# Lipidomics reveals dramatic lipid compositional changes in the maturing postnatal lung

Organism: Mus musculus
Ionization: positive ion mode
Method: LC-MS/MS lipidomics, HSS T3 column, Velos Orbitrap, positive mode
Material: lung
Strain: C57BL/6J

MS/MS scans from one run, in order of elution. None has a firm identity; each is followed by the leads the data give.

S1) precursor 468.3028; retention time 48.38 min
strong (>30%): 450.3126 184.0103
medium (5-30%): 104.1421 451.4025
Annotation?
Composition C22H47NO7P+; not identified further. A better scan would help confirm this. Much of the strong signal is not assigned to this ion.

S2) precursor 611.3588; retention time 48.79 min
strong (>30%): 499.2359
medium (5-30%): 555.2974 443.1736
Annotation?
Tentative composition C40H52O3P+. Likely class: Benzene and substituted derivatives.
Peak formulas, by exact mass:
  443.1736 C28H28O3P+
  499.2359 C32H36O3P+
  555.2974 C36H44O3P+ (loss of C4H8)
Ranked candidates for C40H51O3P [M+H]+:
  CC(C)(C)c1ccc(OP(Oc2ccc(-c3ccccc3)cc2)Oc2ccc(C(C)(C)C)cc2C(C)(C)C)c(C(C)(C)C)c1 (in silico) 0.10
  something else 0.90

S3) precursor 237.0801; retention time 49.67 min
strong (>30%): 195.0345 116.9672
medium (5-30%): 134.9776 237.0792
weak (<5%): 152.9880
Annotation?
Probably not a sample metabolite as such: calcium adduct ion, CaC8H21O3S+.

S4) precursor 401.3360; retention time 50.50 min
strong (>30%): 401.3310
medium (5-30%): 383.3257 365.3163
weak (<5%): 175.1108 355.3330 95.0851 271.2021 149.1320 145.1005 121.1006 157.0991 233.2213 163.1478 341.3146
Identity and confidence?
Precursor loses H2O to 383.3257, 2 H2O to 365.3163, CH2O2 to 355.3330. Low-mass fragments fit 163.1478 C12H19+, 149.1320 C11H17+, 145.1005 C11H13+, 121.1006 C9H13+, 95.0851 C7H11+. Tentative formulas, best first: C25H46NaO2+ (86% of fragment height).

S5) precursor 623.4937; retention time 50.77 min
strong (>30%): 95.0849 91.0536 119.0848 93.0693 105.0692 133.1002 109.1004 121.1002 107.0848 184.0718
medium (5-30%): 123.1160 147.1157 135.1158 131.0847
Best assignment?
Low-mass fragments fit 147.1157 C11H15+, 135.1158 C10H15+, 133.1002 C10H13+, 131.0847 C10H11+, 123.1160 C9H15+, 121.1002 C9H13+, 119.0848 C9H11+, 109.1004 C8H13+, 107.0848 C8H11+, 105.0692 C8H9+, 95.0849 C7H11+, 93.0693 C7H9+, 91.0536 C7H7+. Commonly read as 91.0536 (benzyl or tropylium), though other structures fit.

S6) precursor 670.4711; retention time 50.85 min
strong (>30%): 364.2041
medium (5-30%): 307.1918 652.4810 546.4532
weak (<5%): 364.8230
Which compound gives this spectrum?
Composition C37H69NO7P+; not identified further. A better scan would help confirm this.

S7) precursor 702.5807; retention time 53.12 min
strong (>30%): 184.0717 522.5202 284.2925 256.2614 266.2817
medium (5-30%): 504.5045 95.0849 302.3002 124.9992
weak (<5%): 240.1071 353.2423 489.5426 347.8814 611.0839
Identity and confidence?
Precursor loses C6H12O6 to 522.5202. Low-mass fragments fit 95.0849 C7H11+.

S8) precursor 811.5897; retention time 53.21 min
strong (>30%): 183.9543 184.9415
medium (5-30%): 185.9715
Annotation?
A weak lead: PE 40:5, C45H80NO8P, [M+NH4]+.

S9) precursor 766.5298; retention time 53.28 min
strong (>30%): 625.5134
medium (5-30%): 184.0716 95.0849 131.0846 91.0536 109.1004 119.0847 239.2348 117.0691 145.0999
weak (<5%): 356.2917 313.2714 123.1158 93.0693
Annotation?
Composition C43H77NO8P+; not identified further.

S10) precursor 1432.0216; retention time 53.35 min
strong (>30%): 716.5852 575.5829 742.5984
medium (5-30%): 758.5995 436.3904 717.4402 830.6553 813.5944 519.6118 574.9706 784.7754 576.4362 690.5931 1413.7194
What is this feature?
Tentative composition C78H149N2O16P2+. Another ion of the same compound would help confirm this. Much of the strong signal is not assigned to this ion.

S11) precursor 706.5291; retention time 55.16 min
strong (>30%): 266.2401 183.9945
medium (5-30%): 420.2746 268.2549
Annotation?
Tentative composition C38H77NO8P+. A better scan would help confirm this.

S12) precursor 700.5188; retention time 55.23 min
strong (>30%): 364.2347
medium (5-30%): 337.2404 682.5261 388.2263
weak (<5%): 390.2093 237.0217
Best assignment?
Composition C39H75NO7P+; not identified further. A better scan would help confirm this.

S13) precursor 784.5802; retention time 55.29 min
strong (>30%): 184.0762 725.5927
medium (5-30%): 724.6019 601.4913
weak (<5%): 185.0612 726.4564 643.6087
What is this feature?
Tentative composition C44H83NO8P+.

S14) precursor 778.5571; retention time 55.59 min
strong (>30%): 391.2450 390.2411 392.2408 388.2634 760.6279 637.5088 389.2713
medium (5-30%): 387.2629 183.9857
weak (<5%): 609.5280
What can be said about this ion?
Tentative composition C45H79NO7P+. What was isolated is the M+2 isotope of that ion.

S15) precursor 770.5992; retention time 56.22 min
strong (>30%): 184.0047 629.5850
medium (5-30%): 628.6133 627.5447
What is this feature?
Tentative composition C44H85NO7P+.
